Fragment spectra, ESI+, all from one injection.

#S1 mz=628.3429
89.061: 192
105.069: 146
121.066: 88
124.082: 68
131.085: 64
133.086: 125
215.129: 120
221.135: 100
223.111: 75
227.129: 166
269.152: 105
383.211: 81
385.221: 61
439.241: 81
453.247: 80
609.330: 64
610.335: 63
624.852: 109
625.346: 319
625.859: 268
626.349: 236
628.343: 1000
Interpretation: Small ions: 131.085 C10H11+. Retention time: 5.2 min.

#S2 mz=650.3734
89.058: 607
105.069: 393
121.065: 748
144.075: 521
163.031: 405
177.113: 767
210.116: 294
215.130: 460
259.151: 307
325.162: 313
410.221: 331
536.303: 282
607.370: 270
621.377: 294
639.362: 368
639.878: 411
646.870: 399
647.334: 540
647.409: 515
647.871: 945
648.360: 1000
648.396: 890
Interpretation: Small ions: 121.065 C8H9O+. Retention time: 5.2 min.

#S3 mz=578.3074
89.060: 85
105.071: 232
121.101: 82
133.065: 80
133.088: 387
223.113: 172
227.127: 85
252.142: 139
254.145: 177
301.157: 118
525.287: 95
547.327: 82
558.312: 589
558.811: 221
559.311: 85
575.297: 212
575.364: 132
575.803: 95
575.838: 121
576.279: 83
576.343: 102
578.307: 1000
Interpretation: Small ions: 121.101 C9H13+, 89.060 C4H9O2+. Retention time: 5.2 min.
